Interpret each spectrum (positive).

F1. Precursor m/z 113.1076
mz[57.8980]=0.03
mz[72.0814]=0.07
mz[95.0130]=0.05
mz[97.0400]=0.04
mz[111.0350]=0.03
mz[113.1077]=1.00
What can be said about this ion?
Best ion formula, uncertain: C6H13N2+. A better scan would help confirm this. RT 245 s.

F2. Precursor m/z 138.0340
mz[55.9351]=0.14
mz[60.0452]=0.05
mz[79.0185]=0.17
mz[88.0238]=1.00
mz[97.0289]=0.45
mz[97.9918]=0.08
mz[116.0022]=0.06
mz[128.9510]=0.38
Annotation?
Formula: undetermined. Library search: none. RT 247 s.

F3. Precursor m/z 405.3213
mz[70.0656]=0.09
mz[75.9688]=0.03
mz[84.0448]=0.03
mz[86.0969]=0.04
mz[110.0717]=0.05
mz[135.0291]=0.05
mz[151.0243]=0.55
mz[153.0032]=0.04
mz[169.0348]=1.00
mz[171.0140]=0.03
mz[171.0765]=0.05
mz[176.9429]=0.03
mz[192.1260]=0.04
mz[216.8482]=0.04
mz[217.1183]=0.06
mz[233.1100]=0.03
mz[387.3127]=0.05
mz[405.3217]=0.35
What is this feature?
By mass alone: 171.0765 C7H11N2O3+, 70.0656 C4H8N+. Formula: undetermined. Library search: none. RT 248 s.

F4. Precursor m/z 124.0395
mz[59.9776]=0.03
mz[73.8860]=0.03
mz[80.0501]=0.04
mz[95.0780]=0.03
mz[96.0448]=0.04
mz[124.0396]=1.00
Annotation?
Likely formula C6H5NO2 ([M+H]+, ion C6H6NO2+). RT 248 s.

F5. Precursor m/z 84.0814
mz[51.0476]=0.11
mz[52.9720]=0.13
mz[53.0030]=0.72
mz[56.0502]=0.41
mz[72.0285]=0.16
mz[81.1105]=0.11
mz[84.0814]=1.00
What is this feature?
Likely formula C5H9N ([M+H]+, ion C5H10N+). RT 248 s.

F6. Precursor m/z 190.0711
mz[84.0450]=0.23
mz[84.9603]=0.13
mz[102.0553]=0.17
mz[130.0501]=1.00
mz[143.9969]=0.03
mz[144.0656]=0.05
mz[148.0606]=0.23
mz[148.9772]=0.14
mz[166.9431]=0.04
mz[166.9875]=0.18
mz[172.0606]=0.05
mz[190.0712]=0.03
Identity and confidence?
[M+H]+ of C7H11NO5, probably N-acetyl-dl-glutamic acid, CC(=O)NC(CCC(=O)O)C(=O)O. Likely class: Carboxylic acids and derivatives. (p = 0.88). RT 249 s.
Candidates for C7H11NO5 [M+H]+, with the chance of each: 0.88 N-acetyl-dl-glutamic acid, CC(=O)NC(CCC(=O)O)C(=O)O; 0.12 other
Peak formulas, by exact mass: m/z 190.0712 C7H12NO5+ precursor; m/z 172.0606 C7H10NO4+ loss of H2O; m/z 148.0606 C5H10NO4+ loss of C2H2O; m/z 144.0656 C6H10NO3+ loss of CH2O2; m/z 130.0501 C5H8NO3+ (piece *CC(NC(C)=O)C(=O)O); m/z 102.0553 C4H8NO2+ loss of C3H4O3; m/z 84.0450 C4H6NO+

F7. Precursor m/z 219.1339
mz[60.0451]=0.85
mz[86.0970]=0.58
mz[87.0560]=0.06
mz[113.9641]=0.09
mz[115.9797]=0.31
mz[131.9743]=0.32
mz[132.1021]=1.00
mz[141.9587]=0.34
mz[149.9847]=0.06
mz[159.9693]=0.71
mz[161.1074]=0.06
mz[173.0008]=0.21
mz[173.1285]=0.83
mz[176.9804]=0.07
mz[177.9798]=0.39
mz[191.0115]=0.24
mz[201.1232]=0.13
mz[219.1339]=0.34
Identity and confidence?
[M+H]+ of C9H18N2O4; a weak lead is Serylleucine, CC(C)CC(NC(=O)C(N)CO)C(=O)O or something close to it. Likely class: Carboxylic acids and derivatives. A better scan would help confirm this. (p = 0.61). RT 250 s.
Candidates for C9H18N2O4 [M+H]+, with the chance of each: 0.61 Serylleucine, CC(C)CC(NC(=O)C(N)CO)C(=O)O; 0.05 Ser-Ile, CCC(C)C(NC(=O)C(N)CO)C(=O)O; 0.34 other
Peak formulas, by exact mass: m/z 219.1339 C9H19N2O4+ precursor; m/z 201.1232 C9H17N2O3+ loss of H2O; m/z 173.1285 C8H17N2O2+ loss of CH2O2; m/z 132.1021 C6H14NO2+ loss of C3H5NO2; m/z 87.0560 C3H7N2O+; m/z 86.0970 C5H12N+; m/z 60.0451 C2H6NO+

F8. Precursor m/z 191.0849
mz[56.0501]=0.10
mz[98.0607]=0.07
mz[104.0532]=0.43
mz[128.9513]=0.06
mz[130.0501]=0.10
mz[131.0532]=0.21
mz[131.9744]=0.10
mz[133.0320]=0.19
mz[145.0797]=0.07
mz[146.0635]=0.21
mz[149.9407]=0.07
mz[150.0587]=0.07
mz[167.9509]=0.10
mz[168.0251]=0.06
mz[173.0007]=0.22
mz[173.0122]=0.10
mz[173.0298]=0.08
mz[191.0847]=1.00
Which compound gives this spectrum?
Likely formula C7H14N2O2S ([M+H]+, ion C7H15N2O2S+). Likely class: Carboxylic acids and derivatives. (p = 0.71). RT 251 s.
Candidates for C7H14N2O2S [M+H]+, with the chance of each: 0.19 2-(1-aminoethylideneamino)-4-methylsulfanylbutanoic acid, CSCCC(N=C(C)N)C(=O)O; 0.81 other
Peak formulas, by exact mass: m/z 191.0847 C7H15N2O2S+ precursor; m/z 150.0587 C5H12NO2S+ loss of C2H3N; m/z 146.0635 C6H12NOS+ loss of CH3NO; m/z 145.0797 C6H13N2S+ loss of CH2O2; m/z 133.0320 C5H9O2S+ loss of C2H6N2; m/z 131.0532 C6H11OS+ loss of CH4N2O; m/z 104.0532 C4H10NS+ loss of C3H5NO2; m/z 98.0607 C5H8NO+ loss of C2H7NOS; m/z 56.0501 C3H6N+

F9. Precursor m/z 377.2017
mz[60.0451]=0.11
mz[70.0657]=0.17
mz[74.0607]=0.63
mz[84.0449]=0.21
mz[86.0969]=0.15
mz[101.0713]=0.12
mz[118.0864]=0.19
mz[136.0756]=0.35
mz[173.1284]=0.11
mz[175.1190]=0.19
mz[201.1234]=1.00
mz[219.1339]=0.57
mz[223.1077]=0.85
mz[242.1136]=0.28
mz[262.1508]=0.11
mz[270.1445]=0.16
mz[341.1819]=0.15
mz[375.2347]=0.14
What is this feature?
Mass differences fit 2 H2O to 341.1819. By mass alone: 136.0756 C8H10NO+, 118.0864 C5H12NO2+, 101.0713 C4H9N2O+, 86.0969 C5H12N+, 84.0449 C4H6NO+, 74.0607 C3H8NO+, 70.0657 C4H8N+, 60.0451 C2H6NO+. Possible markers: 136.0756 (tyrosine immonium), 84.0449 (glutamate or glutamine fragment), 70.0657 (proline immonium). Formula: undetermined. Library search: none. RT 252 s.

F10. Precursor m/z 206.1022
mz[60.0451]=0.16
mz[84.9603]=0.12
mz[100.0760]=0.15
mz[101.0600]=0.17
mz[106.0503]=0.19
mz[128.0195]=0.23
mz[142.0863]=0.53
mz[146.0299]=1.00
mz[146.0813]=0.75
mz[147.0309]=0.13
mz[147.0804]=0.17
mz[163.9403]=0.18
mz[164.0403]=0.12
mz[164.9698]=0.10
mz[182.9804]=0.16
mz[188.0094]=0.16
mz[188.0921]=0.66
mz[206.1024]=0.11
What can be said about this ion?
Likely formula C8H15NO5 ([M+H]+, ion C8H16NO5+). Likely class: Carboxylic acids and derivatives. A better scan would help confirm this. (p = 0.91). RT 253 s.
Peak formulas, by exact mass: m/z 206.1024 C8H16NO5+ precursor; m/z 188.0921 C8H14NO4+ loss of H2O; m/z 146.0813 C6H12NO3+ loss of C2H4O2; m/z 142.0863 C7H12NO2+ loss of CH2O2 + H2O; m/z 106.0503 C3H8NO3+; m/z 101.0600 C5H9O2+; m/z 100.0760 C5H10NO+; m/z 60.0451 C2H6NO+

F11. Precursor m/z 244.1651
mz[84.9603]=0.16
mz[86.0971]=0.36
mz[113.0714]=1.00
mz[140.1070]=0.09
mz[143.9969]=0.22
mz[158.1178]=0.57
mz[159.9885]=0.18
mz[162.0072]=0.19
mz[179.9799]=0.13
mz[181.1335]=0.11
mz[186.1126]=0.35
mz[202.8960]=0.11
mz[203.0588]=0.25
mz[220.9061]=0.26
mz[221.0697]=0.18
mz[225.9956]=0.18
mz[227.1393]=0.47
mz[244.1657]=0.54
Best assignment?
Best ion formula, uncertain: C11H22N3O3+. (p = 0.65). RT 254 s.
Peak formulas, by exact mass: m/z 244.1657 C11H22N3O3+ precursor; m/z 227.1393 C11H19N2O3+ loss of NH3; m/z 186.1126 C9H16NO3+ loss of C2H6N2; m/z 181.1335 C10H17N2O+ loss of CH5NO2; m/z 158.1178 C8H16NO2+ loss of C3H6N2O; m/z 140.1070 C8H14NO+; m/z 113.0714 C5H9N2O+; m/z 86.0971 C5H12N+

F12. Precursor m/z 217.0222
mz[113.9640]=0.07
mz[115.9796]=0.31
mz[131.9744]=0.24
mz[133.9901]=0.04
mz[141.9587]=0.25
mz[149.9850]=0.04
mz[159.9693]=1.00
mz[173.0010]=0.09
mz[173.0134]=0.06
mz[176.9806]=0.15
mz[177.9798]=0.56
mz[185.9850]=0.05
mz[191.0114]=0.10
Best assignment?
Likely inorganic or metal-containing ion. (p = 0.80). RT 257 s.

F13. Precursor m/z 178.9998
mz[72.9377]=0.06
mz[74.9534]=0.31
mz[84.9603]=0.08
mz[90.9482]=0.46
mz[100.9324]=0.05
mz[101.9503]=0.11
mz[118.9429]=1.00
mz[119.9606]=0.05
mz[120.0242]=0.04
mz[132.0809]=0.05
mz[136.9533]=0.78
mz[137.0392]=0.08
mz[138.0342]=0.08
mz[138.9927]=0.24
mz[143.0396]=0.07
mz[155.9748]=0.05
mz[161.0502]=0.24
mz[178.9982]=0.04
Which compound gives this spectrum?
Likely inorganic or metal-containing ion. (p = 0.80). RT 258 s.

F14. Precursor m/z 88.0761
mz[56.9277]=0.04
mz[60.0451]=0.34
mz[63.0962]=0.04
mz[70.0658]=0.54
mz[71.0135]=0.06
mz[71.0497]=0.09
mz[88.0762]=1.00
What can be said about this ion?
Likely formula C4H9NO ([M+H]+, ion C4H10NO+). (p = 0.90). RT 259 s.
Candidates for C4H9NO [M+H]+, with the chance of each: 0.43 N-ethylacetamide, CCNC(C)=O; 0.06 3-methylazetidin-2-ol, CC1CNC1O; 0.06 1-methylazetidin-2-ol, CN1CCC1O; 0.04 2-methylazetidin-2-ol, CC1(O)CCN1; 0.41 other
Peak formulas, by exact mass: m/z 88.0762 C4H10NO+ precursor; m/z 71.0497 C4H7O+ loss of NH3; m/z 70.0658 C4H8N+ loss of H2O; m/z 60.0451 C2H6NO+ loss of C2H4

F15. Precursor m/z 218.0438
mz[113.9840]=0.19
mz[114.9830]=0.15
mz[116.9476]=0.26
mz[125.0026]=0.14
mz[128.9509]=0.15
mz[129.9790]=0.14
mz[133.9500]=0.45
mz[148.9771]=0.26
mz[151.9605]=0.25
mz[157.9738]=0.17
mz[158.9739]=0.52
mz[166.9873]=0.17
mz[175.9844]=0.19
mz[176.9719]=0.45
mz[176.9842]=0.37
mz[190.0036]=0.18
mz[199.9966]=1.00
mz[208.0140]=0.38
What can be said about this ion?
Likely inorganic or metal-containing ion. (p = 0.80). RT 261 s.

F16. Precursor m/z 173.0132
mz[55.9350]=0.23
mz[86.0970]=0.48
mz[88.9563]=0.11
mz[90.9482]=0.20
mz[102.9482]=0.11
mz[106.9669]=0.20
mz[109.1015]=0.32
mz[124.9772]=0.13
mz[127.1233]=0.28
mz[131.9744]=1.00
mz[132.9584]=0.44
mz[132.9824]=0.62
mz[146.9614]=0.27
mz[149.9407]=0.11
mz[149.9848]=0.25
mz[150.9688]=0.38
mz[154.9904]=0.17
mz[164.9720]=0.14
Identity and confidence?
Likely inorganic or metal-containing ion. (p = 0.80). RT 261 s.

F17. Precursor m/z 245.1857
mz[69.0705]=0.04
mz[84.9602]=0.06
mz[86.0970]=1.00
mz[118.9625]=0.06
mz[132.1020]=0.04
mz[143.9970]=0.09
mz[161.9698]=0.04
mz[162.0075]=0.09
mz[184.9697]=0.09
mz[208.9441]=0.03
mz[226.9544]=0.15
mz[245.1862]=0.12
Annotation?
Best ion formula, uncertain: C12H25N2O3+. This spectrum alone may not be enough to confirm it. (p = 0.75). RT 262 s.
Candidates for C12H24N2O3 [M+H]+, with the chance of each: 0.15 Leucylleucine, CC(C)CC(N)C(=O)NC(CC(C)C)C(=O)O; 0.03 Ornithine-C7:0, CCCCCCC(=O)NC(CCCN)C(=O)O; 0.03 H-Leu-Ile-OH, CCC(C)C(NC(=O)C(N)CC(C)C)C(=O)O; 0.79 other
Peak formulas, by exact mass: m/z 245.1862 C12H25N2O3+ precursor; m/z 132.1020 C6H14NO2+; m/z 86.0970 C5H12N+; m/z 69.0705 C5H9+

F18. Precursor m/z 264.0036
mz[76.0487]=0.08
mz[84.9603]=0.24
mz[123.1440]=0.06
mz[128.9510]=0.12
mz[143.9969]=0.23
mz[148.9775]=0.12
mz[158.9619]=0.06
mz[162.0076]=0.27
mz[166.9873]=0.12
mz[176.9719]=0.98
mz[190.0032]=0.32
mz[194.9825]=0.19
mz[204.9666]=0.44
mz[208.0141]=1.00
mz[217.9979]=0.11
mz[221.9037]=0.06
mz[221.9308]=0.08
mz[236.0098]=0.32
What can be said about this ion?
Likely inorganic or metal-containing ion. (p = 0.80). RT 263 s.

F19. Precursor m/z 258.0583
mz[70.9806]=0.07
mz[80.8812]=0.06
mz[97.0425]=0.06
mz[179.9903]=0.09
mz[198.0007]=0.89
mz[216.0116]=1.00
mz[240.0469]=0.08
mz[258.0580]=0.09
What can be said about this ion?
Mass differences fit C3H6 to 216.0116. Candidate ion formulas, none certain: C14H12NO2S+ 0.80. If right, neutral C14H11NO2S, [M+H]+. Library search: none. RT 264 s.

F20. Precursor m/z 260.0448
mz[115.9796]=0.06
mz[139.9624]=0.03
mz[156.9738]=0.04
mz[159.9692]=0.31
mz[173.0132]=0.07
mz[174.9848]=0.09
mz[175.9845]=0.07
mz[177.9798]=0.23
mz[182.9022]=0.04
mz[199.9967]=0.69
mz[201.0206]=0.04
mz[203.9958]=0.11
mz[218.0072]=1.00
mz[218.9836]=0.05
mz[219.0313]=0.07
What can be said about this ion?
Probably not a sample metabolite as such: iron adduct ion, FeC8H16N2O4+. (p = 0.77). RT 265 s.

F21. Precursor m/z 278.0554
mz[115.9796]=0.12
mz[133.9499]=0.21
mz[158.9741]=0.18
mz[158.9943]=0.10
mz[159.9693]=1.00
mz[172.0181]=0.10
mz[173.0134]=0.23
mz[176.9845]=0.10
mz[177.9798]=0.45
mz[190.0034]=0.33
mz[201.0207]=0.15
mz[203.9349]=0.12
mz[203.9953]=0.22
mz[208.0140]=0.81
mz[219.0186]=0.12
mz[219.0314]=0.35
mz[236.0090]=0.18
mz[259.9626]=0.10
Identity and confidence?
Probably not a sample metabolite as such: iron adduct ion, FeC8H18N2O5+. (p = 0.88). RT 266 s.

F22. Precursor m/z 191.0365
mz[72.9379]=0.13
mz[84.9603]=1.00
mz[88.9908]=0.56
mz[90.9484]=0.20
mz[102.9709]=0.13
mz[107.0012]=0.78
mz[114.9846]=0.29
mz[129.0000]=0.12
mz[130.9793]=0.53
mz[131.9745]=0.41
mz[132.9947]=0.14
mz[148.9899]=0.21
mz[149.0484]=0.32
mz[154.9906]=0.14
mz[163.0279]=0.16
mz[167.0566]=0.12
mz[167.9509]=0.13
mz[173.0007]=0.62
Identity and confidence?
Probably not a sample metabolite as such: calcium adduct ion, CaC7H9N3O+. (p = 0.61). RT 266 s.

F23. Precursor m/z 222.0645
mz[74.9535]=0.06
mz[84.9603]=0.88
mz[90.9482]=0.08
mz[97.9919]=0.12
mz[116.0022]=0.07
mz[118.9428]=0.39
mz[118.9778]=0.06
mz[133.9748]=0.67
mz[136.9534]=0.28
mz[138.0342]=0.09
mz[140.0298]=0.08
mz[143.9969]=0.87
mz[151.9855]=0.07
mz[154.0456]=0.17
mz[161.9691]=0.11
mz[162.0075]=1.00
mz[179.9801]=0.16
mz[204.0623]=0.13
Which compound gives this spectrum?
Probably not a sample metabolite as such: calcium adduct ion, CaC7H15N2O2Na+. (p = 0.54). RT 269 s.

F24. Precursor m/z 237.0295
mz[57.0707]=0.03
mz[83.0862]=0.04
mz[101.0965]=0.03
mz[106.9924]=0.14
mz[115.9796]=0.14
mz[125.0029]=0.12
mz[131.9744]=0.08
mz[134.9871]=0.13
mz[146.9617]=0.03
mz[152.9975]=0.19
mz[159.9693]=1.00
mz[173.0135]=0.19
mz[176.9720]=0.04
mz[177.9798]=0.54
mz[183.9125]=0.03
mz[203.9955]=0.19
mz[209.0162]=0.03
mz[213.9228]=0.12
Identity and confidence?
Probably not a sample metabolite as such: iron adduct ion, FeC7H14N2O2Na+. (p = 0.71). RT 273 s.

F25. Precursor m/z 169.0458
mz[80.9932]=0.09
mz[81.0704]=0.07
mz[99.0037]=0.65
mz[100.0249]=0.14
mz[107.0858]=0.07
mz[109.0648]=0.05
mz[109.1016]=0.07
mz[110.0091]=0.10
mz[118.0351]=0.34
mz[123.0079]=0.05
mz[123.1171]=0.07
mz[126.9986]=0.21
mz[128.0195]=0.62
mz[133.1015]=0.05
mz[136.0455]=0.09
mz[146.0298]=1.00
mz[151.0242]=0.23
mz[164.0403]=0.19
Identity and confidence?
Probably not a sample metabolite as such: magnesium adduct ion, MgC5H9N2O3+. A better scan would help confirm this. (p = 0.91). RT 285 s.

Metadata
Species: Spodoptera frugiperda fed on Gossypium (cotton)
Instrument: Q Exactive
Preparation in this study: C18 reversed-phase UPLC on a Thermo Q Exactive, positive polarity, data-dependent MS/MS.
Material: larval faeces
Method: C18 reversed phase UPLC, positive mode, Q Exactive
Study: Massive Cotton pos gutcontent faeces
